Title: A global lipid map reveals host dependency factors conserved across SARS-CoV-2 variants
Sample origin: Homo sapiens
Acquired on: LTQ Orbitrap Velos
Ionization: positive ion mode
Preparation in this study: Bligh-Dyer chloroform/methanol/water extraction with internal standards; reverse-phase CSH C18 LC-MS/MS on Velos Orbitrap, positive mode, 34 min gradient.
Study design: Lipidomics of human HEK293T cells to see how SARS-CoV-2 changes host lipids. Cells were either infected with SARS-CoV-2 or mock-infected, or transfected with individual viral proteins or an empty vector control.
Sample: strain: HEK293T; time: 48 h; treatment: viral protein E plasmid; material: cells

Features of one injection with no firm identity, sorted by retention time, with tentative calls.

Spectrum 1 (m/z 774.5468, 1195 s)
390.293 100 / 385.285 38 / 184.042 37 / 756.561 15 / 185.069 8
Tentative composition C45H77NO7P+. This scan alone may not settle the call.

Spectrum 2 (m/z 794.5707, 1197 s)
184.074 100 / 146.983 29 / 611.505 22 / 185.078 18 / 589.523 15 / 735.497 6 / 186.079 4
Peaks explained: 589.523 C38H69O4+, 146.983 C2H5NaO4P+. Tentative composition C43H82NNaO8P+.

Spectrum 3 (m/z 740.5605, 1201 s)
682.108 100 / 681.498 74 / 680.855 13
Tentative composition C40H80NNaO7P+. This scan alone may not settle the call. Some main peaks are unassigned, so the spectrum may be mixed.

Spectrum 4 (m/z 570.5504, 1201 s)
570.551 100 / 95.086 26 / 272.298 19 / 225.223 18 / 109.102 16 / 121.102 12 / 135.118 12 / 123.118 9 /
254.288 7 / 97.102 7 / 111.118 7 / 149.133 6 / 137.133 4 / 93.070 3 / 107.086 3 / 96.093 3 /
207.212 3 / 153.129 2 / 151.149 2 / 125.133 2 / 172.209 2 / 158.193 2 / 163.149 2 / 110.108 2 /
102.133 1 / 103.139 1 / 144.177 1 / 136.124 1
Small ions: 121.102 C9H13+, 109.102 C8H13+, 95.086 C7H11+.

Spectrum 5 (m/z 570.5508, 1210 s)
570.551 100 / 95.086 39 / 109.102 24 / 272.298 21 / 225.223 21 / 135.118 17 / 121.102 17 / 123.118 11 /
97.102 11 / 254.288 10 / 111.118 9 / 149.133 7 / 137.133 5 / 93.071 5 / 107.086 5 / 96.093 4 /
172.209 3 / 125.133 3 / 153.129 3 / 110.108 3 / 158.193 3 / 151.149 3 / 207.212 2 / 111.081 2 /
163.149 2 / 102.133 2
Small ions: 135.118 C10H15+, 109.102 C8H13+, 95.086 C7H11+.

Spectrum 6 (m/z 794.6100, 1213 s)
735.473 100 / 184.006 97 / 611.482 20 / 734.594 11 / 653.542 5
Tentative composition C46H85NO7P+.

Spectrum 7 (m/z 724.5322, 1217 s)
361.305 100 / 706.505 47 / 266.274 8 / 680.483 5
Tentative composition C41H75NO7P+. This scan alone may not settle the call.

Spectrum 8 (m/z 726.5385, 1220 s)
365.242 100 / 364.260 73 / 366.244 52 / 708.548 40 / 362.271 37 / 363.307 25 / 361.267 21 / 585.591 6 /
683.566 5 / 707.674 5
Tentative composition C41H75NO7P+. The selected precursor is its M+2 isotope peak.

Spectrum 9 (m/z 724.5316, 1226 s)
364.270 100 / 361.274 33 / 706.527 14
Ion formula C41H75NO7P+; adduct and structure open. This scan alone may not settle the call.

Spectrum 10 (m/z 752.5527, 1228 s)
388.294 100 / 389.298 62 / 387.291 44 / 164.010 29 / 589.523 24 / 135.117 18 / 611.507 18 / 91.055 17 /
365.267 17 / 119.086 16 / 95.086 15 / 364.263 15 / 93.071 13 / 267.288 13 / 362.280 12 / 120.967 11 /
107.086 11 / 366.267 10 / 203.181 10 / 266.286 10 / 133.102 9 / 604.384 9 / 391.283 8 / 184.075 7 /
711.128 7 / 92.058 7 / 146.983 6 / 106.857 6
Small ions: 135.117 C10H15+, 119.086 C9H11+, 91.055 C7H7+. Often a marker: 91.055 (benzyl or tropylium); isomers are possible.

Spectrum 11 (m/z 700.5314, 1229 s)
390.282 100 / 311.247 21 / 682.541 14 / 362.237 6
Tentative composition C39H75NO7P+. This scan alone may not settle the call.

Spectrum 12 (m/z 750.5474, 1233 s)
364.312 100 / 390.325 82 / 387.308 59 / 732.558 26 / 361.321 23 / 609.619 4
Likely the lipid PE 38:4 (C43H78NO8P, [M+H-H2O]+).

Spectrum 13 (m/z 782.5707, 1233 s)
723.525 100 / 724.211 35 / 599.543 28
Tentative composition C42H82NNaO8P+. This scan alone may not settle the call.

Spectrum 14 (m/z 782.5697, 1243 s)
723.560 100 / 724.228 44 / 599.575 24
Likely the lipid PC O-34:2;O (C42H82NO8P, [M+Na]+). This scan alone may not settle the call.

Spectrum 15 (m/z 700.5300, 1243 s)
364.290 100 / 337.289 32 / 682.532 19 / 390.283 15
Ion formula C39H75NO7P+; adduct and structure open. This scan alone may not settle the call.

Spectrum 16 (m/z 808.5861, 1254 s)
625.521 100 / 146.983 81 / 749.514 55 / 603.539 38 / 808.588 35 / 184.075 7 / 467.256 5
Precursor loses C3H9N to 749.514. Main product ions: 749.514 C41H75NaO8P+, 603.539 C39H71O4+, 146.983 C2H5NaO4P+. Tentative composition C44H84NNaO8P+.

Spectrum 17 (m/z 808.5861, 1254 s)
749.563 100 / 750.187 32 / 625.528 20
Tentative composition C44H84NNaO8P+. This scan alone may not settle the call.

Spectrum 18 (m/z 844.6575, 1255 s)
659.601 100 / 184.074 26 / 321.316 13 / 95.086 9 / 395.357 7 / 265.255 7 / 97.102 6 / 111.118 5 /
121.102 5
Small ions: 97.102 C7H13+, 95.086 C7H11+.

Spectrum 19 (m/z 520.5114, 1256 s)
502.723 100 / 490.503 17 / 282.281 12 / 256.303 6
Tentative composition C34H66NO2+. Some main peaks are unassigned, so the spectrum may be mixed.
